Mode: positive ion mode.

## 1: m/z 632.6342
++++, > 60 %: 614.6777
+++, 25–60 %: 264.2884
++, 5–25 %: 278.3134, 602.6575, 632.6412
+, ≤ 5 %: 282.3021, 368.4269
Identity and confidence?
The ion is C42H82NO2+. This scan alone may not settle the call. Much of the strong signal is not assigned to this ion. Observed at 1513 s.

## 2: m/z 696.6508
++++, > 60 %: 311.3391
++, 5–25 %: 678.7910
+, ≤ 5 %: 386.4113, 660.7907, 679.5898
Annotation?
Best ion formula, uncertain: C43H86NO5+. Much of the strong signal is not assigned to this ion. Observed at 1531 s.

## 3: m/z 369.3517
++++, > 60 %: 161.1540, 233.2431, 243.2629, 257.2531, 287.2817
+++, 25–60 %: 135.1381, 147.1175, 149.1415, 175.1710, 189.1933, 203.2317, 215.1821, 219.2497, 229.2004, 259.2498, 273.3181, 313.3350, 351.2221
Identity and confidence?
The ion is C27H45+. This scan alone may not settle the call. Observed at 1553 s.

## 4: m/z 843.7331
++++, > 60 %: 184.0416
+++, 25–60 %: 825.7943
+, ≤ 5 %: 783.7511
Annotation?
The ion is C49H100N2O6P+. This scan alone may not settle the call. Much of the strong signal is not assigned to this ion. Observed at 1508 s.

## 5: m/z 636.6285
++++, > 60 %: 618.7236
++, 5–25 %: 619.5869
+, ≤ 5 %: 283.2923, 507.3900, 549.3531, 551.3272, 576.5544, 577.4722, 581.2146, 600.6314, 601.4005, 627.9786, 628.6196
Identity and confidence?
The ion is C41H82NO3+. This scan alone may not settle the call. Much of the strong signal is not assigned to this ion. Observed at 1496 s.

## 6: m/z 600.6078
++++, > 60 %: 264.2689 [C18H34N+]
+++, 25–60 %: 250.2535 [C17H32N+]
++, 5–25 %: 600.6086 [C41H78NO+ (precursor)]
+, ≤ 5 %: 236.2375, 311.2943, 354.3732, 378.3736
Best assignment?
Tentatively the lipid Cer 41:1;O2 (C41H81NO3, [M+H-2H2O]+). Another ion of the same compound would help confirm this. (p = 0.56). Observed at 1502 s.

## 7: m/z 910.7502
++++, > 60 %: 599.5790 [C41H75O2+], 893.7704
++, 5–25 %: 613.5504, 875.8038
+, ≤ 5 %: 277.2051, 597.6197, 600.3230, 601.5883, 894.5455
Best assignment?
Best ion formula, uncertain: C57H100NO7+. Observed at 1551 s.

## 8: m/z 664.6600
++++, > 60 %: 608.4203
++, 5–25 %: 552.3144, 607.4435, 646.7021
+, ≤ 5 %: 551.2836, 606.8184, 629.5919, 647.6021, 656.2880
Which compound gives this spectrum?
Best ion formula, uncertain: C43H86NO3+. Much of the strong signal is not assigned to this ion. Observed at 1536 s.

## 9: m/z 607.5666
++++, > 60 %: 607.5667 [C39H75O4+ (precursor)]
+++, 25–60 %: 95.0854 [C7H11+]
++, 5–25 %: 97.1011 [C7H13+], 109.1012 [C8H13+], 111.1169 [C8H15+], 123.1170 [C9H15+], 137.1328 [C10H17+], 267.2687 [C18H35O+]
+, ≤ 5 %: 96.0888, 99.0802, 110.1045, 125.1326 [C9H17+], 151.1484 [C11H19+], 165.1640 [C12H21+], 179.1798, 193.1953, 249.2582 [C18H33+], 268.2721
Best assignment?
The ion is C39H75O4+. Likely class: Glycerolipids. (p = 1.00). Observed at 1503 s.

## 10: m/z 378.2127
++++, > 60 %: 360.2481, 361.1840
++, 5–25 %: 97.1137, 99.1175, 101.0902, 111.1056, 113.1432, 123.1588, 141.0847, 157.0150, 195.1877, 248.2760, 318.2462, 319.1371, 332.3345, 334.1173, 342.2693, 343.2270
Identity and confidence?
Best ion formula, uncertain: C17H32NO8+. This scan alone may not settle the call. Observed at 1518 s.

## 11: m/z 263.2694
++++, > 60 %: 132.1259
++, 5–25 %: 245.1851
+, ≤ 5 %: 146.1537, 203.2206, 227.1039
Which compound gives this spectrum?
Best ion formula, uncertain: C14H35N2O2+. This scan alone may not settle the call. (p = 0.73). Observed at 1526 s.

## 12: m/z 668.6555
++++, > 60 %: 282.2798 [C18H36NO+], 300.2903 [C18H38NO2+], 650.6456 [C42H84NO3+ (H2O lost)]
+++, 25–60 %: 264.2690 [C18H34N+], 283.2637 [C18H35O2+], 311.2949 [C20H39O2+], 318.3008 [C18H40NO3+], 632.6354 [C42H82NO2+ (2 H2O lost)]
++, 5–25 %: 252.2693 [C17H34N+], 265.2530 [C18H33O+], 368.3894 [C24H50NO+]
+, ≤ 5 %: 95.0854 [C7H11+], 97.1012, 109.1012, 111.1171, 123.1169, 270.2799, 614.6232
Best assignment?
Probably Cer 42:0;O3, C42H85NO4, as [M+H]+. (p = 0.71). Observed at 1493 s.

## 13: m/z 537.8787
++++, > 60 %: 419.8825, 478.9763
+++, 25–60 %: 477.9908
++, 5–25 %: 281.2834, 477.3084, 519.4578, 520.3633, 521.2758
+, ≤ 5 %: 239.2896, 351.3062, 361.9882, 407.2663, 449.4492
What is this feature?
Likely inorganic or metal-containing ion. This scan alone may not settle the call. (p = 0.74). Observed at 1497 s.

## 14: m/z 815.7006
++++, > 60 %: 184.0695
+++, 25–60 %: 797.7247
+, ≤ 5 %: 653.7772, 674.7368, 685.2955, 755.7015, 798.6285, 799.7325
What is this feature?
The ion is C47H96N2O6P+. Observed at 1491 s.

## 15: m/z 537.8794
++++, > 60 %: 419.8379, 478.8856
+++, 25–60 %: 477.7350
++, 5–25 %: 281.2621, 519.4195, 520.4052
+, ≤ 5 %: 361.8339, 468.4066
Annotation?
Likely inorganic or metal-containing ion. (p = 0.80). Observed at 1547 s.

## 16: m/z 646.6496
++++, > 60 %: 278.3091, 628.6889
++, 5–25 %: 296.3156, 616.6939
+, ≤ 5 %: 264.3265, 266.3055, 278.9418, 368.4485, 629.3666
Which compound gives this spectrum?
The ion is C43H84NO2+. This scan alone may not settle the call. Much of the strong signal is not assigned to this ion. Observed at 1533 s.

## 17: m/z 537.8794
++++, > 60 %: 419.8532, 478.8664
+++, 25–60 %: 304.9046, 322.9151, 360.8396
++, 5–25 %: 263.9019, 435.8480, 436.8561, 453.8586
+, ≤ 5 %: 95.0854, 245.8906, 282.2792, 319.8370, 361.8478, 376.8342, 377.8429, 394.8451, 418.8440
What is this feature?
Likely inorganic or metal-containing ion. (p = 0.80). Observed at 1524 s.

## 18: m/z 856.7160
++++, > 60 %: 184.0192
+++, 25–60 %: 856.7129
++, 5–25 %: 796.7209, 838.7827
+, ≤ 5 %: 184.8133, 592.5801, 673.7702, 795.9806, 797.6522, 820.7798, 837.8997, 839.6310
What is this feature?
The ion is C50H99NO7P+. This scan alone may not settle the call. Much of the strong signal is not assigned to this ion. Observed at 1487 s.

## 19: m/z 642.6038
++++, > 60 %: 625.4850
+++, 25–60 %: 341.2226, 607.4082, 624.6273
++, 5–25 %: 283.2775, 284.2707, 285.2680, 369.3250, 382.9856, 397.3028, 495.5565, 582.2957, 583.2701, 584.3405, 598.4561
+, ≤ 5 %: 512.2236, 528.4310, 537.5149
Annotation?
Best ion formula, uncertain: C39H80NO5+. Observed at 1506 s.

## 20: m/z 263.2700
++++, > 60 %: 132.1385 [C7H18NO+]
+, ≤ 5 %: 104.9923, 146.1543, 245.1519, 245.2279
What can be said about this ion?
Best ion formula, uncertain: C14H35N2O2+. (p = 0.74). Observed at 1547 s.

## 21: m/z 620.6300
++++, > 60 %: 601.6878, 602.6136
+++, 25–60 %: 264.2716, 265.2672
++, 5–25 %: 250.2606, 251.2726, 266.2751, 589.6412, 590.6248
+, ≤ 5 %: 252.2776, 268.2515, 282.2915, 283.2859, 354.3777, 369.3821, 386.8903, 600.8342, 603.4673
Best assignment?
Likely inorganic or metal-containing ion. This scan alone may not settle the call. (p = 0.78). Observed at 1501 s.

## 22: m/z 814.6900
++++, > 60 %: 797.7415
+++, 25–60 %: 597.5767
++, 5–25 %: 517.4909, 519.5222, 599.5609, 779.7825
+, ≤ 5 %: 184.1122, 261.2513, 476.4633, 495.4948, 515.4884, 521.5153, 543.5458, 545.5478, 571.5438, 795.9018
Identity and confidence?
Best ion formula, uncertain: C51H92NO6+. This scan alone may not settle the call. Much of the strong signal is not assigned to this ion. Observed at 1544 s.

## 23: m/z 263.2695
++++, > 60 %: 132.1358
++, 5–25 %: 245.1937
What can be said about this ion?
Best ion formula, uncertain: C14H35N2O2+. This scan alone may not settle the call. Much of the strong signal is not assigned to this ion. Observed at 1494 s.

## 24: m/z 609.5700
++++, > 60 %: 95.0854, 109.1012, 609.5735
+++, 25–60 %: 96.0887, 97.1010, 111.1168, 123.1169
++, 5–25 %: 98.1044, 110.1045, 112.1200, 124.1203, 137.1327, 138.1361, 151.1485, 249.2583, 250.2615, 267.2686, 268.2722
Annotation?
Formula candidates: C41H73N2O+ 0.14. Fragments with one fitting formula: 151.1485 C11H19+, 137.1327 C10H17+, 123.1169 C9H15+, 111.1168 C8H15+, 109.1012 C8H13+, 97.1010 C7H13+, 95.0854 C7H11+. Observed at 1508 s.

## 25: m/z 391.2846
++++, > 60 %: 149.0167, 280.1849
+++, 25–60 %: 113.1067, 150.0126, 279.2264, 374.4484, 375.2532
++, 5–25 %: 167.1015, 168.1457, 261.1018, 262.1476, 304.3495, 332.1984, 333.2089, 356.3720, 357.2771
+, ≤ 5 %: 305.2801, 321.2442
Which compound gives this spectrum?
The ion is C24H39O4+. This scan alone may not settle the call. Much of the strong signal is not assigned to this ion. Observed at 1545 s.

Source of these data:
Organism or sample type: Homo sapiens
Mass spectrometer: LTQ Velos ETD
Sample: material: blood plasma; clinical group: undiagnosed disease network participant (proband or relative); method: LC-MS/MS lipidomics, positive mode
Title: Undiagnosed Disease Network Study Results, Plasma lipidomics and metabolomics
Repository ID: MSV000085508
